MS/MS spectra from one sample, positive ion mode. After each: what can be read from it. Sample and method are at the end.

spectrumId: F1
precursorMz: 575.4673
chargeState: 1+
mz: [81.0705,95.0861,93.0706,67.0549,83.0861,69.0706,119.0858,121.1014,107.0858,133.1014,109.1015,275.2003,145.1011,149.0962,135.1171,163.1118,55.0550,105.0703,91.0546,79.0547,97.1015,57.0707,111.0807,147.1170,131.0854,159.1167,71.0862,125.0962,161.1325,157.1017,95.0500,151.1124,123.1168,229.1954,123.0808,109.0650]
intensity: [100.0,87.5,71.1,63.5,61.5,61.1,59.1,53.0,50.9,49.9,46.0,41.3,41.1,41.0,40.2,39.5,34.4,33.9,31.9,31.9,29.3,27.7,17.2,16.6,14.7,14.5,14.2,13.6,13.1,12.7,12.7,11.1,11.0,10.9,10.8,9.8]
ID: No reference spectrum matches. No confident formula. Fragments with one fitting formula: 163.1118 C11H15O+, 161.1325 C12H17+, 159.1167 C12H15+, 157.1017 C12H13+, 151.1124 C10H15O+, 149.0962 C10H13O+, 147.1170 C11H15+, 145.1011 C11H13+, 135.1171 C10H15+, 133.1014 C10H13+, 131.0854 C10H11+, 125.0962 C8H13O+, 123.1168 C9H15+, 123.0808 C8H11O+, 121.1014 C9H13+, 119.0858 C9H11+, 111.0807 C7H11O+, 109.1015 C8H13+, 109.0650 C7H9O+, 107.0858 C8H11+, 105.0703 C8H9+, 97.1015 C7H13+, 95.0861 C7H11+, 93.0706 C7H9+, 91.0546 C7H7+, 83.0861 C6H11+, 81.0705 C6H9+, 79.0547 C6H7+, 71.0862 C5H11+, 67.0549 C5H7+. Possible markers: 91.0546 (benzyl or tropylium). Observed at 542 s.

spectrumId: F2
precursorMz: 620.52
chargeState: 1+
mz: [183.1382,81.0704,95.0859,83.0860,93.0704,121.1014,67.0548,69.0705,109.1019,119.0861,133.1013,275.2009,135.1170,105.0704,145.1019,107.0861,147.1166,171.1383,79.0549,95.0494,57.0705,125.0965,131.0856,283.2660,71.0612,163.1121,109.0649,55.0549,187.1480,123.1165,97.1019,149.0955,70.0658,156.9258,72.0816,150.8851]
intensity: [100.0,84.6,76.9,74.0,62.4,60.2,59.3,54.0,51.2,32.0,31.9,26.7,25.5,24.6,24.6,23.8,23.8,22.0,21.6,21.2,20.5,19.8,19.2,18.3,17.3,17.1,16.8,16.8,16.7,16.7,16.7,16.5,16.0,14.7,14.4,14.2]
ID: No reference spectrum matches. No confident formula. Fragments with one fitting formula: 171.1383 C10H19O2+, 163.1121 C11H15O+, 147.1166 C11H15+, 145.1019 C11H13+, 135.1170 C10H15+, 133.1013 C10H13+, 131.0856 C10H11+, 125.0965 C8H13O+, 121.1014 C9H13+, 119.0861 C9H11+, 109.1019 C8H13+, 109.0649 C7H9O+, 107.0861 C8H11+, 105.0704 C8H9+, 97.1019 C7H13+, 95.0859 C7H11+, 95.0494 C6H7O+, 93.0704 C7H9+, 83.0860 C6H11+, 81.0704 C6H9+, 79.0549 C6H7+, 70.0658 C4H8N+, 69.0705 C5H9+, 67.0548 C5H7+, 57.0705 C4H9+, 55.0549 C4H7+. Possible markers: 70.0658 (proline immonium). Observed at 542 s.

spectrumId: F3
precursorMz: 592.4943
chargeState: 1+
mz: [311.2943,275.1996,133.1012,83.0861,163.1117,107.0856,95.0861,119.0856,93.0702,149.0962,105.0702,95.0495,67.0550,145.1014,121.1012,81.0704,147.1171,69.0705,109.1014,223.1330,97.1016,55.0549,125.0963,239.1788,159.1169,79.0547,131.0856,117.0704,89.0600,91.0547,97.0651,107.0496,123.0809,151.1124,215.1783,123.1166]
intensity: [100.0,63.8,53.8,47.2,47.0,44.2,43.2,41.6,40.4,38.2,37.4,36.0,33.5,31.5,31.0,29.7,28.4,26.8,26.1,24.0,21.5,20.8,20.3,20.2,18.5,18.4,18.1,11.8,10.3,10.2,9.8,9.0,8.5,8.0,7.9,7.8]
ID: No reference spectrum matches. No confident formula. Fragments with one fitting formula: 163.1117 C11H15O+, 159.1169 C12H15+, 151.1124 C10H15O+, 149.0962 C10H13O+, 147.1171 C11H15+, 145.1014 C11H13+, 133.1012 C10H13+, 131.0856 C10H11+, 125.0963 C8H13O+, 123.1166 C9H15+, 123.0809 C8H11O+, 121.1012 C9H13+, 119.0856 C9H11+, 117.0704 C9H9+, 109.1014 C8H13+, 107.0856 C8H11+, 107.0496 C7H7O+, 105.0702 C8H9+, 97.1016 C7H13+, 97.0651 C6H9O+, 95.0861 C7H11+, 95.0495 C6H7O+, 93.0702 C7H9+, 91.0547 C7H7+, 89.0600 C4H9O2+, 83.0861 C6H11+, 81.0704 C6H9+, 79.0547 C6H7+, 69.0705 C5H9+, 55.0549 C4H7+. Observed at 541 s.

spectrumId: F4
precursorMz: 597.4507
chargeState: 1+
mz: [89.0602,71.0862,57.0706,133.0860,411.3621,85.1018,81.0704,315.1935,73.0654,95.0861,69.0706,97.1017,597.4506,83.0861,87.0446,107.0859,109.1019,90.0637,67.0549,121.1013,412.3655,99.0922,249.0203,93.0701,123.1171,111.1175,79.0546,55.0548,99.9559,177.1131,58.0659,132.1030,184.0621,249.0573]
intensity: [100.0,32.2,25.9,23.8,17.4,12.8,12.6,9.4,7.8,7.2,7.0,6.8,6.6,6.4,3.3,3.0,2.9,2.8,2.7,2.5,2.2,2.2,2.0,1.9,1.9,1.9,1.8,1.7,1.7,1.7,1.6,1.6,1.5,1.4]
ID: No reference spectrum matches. No confident formula. Fragments with one fitting formula: 133.0860 C6H13O3+, 97.1017 C7H13+, 95.0861 C7H11+, 89.0602 C4H9O2+, 85.1018 C6H13+, 83.0861 C6H11+, 81.0704 C6H9+, 73.0654 C4H9O+, 71.0862 C5H11+, 69.0706 C5H9+. Possible markers: 133.0860 (polyethylene glycol unit), 89.0602 (polyethylene glycol unit). Observed at 542 s.

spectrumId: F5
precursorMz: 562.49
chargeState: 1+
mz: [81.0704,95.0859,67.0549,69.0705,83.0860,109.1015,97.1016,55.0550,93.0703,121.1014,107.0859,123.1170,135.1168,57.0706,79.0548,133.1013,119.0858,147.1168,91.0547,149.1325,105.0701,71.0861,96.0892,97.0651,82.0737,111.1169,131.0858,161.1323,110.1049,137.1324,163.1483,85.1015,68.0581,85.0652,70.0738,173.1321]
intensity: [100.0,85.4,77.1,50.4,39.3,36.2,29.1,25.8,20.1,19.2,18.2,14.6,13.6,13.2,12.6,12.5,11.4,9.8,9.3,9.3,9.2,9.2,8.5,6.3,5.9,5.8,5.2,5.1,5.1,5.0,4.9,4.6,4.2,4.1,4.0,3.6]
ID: Ion formula C36H65O4+; adduct and structure open. What was isolated is the M+1 isotope of that ion. Observed at 543 s.

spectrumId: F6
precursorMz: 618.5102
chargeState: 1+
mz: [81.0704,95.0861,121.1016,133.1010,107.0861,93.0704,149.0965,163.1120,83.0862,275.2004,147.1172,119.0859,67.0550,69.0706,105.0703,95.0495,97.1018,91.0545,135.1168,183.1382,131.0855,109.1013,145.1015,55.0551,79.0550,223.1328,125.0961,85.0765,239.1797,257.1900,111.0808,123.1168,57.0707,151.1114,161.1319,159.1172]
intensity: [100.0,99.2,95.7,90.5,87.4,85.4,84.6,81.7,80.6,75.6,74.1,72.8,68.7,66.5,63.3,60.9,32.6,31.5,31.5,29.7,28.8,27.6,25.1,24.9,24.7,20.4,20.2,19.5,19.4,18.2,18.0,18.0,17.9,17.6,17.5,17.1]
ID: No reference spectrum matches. No confident formula. Fragments with one fitting formula: 163.1120 C11H15O+, 159.1172 C12H15+, 149.0965 C10H13O+, 147.1172 C11H15+, 145.1015 C11H13+, 135.1168 C10H15+, 133.1010 C10H13+, 131.0855 C10H11+, 125.0961 C8H13O+, 123.1168 C9H15+, 121.1016 C9H13+, 119.0859 C9H11+, 111.0808 C7H11O+, 109.1013 C8H13+, 107.0861 C8H11+, 105.0703 C8H9+, 97.1018 C7H13+, 95.0861 C7H11+, 95.0495 C6H7O+, 93.0704 C7H9+, 91.0545 C7H7+, 85.0765 C4H9N2+, 83.0862 C6H11+, 81.0704 C6H9+. Possible markers: 91.0545 (benzyl or tropylium). Observed at 542 s.

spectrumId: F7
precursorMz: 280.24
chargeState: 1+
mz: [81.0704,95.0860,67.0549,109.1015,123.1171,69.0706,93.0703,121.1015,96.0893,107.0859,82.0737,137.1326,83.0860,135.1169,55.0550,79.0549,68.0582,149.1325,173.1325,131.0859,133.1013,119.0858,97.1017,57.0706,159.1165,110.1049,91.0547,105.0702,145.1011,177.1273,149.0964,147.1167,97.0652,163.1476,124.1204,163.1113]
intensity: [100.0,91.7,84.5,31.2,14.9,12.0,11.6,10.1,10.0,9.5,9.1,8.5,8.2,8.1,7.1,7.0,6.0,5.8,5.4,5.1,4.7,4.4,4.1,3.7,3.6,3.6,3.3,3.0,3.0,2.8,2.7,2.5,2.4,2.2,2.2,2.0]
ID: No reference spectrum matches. No confident formula. Fragments with one fitting formula: 149.1325 C11H17+, 137.1326 C10H17+, 135.1169 C10H15+, 123.1171 C9H15+, 121.1015 C9H13+, 109.1015 C8H13+, 107.0859 C8H11+, 95.0860 C7H11+, 93.0703 C7H9+, 83.0860 C6H11+, 81.0704 C6H9+, 79.0549 C6H7+, 69.0706 C5H9+, 67.0549 C5H7+. Observed at 544 s.

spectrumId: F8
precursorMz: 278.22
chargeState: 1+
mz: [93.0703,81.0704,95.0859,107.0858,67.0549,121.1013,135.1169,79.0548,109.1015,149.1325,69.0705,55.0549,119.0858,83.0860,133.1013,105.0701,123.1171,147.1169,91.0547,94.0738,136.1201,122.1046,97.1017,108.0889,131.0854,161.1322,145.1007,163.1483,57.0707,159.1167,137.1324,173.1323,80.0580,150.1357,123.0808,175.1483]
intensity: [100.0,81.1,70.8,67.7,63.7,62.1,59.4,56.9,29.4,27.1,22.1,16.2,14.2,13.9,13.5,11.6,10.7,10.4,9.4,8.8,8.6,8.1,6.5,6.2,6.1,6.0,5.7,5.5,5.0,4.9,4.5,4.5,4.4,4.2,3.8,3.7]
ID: Ion formula probably C18H29O2+. What was isolated is the M+1 isotope of that ion. Observed at 544 s.

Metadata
Sample origin: Euphorbiaceae
Instrument: Q-Exactive Plus
Preparation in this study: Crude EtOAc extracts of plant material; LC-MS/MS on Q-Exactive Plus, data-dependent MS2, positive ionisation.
Method: Q-Exactive Plus, ddMS2, positive mode
Material: plant crude extract
Setting: New Caledonia
Extract: ethyl acetate
Project: New Caledonian Euphorbiaceae part2
Repository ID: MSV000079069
